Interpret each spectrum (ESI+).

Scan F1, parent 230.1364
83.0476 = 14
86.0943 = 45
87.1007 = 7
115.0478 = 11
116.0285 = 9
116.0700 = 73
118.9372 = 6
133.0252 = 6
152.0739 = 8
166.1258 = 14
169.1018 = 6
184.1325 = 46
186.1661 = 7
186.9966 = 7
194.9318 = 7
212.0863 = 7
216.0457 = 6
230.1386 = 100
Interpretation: Fragments with one fitting formula: 116.0700 C5H10NO2+. Retention 1.6 min.

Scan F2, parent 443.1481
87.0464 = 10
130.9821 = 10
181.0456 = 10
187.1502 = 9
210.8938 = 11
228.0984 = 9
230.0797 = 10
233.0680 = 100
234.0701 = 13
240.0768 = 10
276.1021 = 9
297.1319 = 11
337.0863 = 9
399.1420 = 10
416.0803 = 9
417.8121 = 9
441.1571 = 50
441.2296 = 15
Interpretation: Ion formula C26H20N4NaO2+; adduct and structure open. This ion alone may not settle the call. Retention 1.7 min.

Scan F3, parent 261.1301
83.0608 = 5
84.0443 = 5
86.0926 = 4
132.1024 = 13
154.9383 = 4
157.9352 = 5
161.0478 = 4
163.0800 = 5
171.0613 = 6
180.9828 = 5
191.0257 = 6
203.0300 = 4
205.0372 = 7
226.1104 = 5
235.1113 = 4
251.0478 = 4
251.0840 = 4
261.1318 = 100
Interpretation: Ion formula C10H22NaO6+; adduct and structure open. This ion alone may not settle the call. Retention 1.7 min.

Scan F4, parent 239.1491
88.9907 = 6
89.0590 = 84 C4H9O2+ (*CCOCCO)
120.0806 = 5
129.0937 = 4
131.0670 = 5
133.0842 = 75
135.0862 = 6
150.0512 = 5
151.0989 = 7
176.0067 = 5
177.0831 = 5
177.1073 = 10
178.1232 = 6
187.0246 = 5
195.1215 = 10 C8H19O5+ (C2H4O lost)
211.1199 = 4
222.1090 = 5
239.1497 = 100 C10H23O6+ precursor
Interpretation: [M+H]+ of C10H22O6, probably pentaethylene glycol, OCCOCCOCCOCCOCCO. Class: Organooxygen compounds. A better scan would help confirm this. Confidence 0.86. Retention 1.7 min.
Structure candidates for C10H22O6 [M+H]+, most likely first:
86% pentaethylene glycol, OCCOCCOCCOCCOCCO
14% not listed

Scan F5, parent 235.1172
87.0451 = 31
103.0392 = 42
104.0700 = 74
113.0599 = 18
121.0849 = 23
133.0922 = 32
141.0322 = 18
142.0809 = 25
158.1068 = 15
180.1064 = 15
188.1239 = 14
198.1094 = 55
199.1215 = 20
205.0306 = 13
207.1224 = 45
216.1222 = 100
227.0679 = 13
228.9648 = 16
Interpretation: Best ion formula, uncertain: C10H19O6+. The call may need more than this one scan. Retention 1.8 min.

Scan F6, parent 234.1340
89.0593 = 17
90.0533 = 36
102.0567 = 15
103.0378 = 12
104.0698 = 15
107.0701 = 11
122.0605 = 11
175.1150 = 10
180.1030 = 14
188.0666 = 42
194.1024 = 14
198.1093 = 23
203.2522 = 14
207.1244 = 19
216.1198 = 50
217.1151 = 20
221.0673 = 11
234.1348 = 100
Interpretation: Best ion formula, uncertain: C10H20NO5+. Retention 1.8 min.

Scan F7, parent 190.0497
84.9614 = 8
116.0486 = 10 C8H6N+ (C2H2O3 lost)
130.8274 = 9
147.0778 = 10
147.9729 = 16
148.9626 = 8
162.0539 = 100 C9H8NO2+ (CO lost)
167.9695 = 9
172.0248 = 6
190.0500 = 84 C10H8NO3+ precursor
Interpretation: Tentatively Kynurenic acid, O=C(O)c1cc(=O)c2ccccc2[nH]1 (C10H7NO3, [M+H]+). Confidence 0.52. Retention 1.8 min.
Structure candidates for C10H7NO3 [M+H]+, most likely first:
52% Kynurenic acid, O=C(O)c1cc(=O)c2ccccc2[nH]1
5% (2-oxo-1H-quinolin-6-yl) formate, O=COc1ccc2[nH]c(=O)ccc2c1
43% not listed

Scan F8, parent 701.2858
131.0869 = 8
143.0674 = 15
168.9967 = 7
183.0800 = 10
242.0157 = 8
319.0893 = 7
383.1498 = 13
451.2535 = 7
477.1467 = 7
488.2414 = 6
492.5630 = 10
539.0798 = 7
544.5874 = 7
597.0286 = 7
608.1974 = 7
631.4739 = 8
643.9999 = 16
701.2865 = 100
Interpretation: Best ion formula, uncertain: C27H50NaO19+. This ion alone may not settle the call. Retention 1.9 min.

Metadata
Species: Homo sapiens
Mass spectrometer: maXis
Study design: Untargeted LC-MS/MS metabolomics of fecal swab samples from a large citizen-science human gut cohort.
Material: feces
Extract: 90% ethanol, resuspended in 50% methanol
Data set: AmericanGut3K dataset
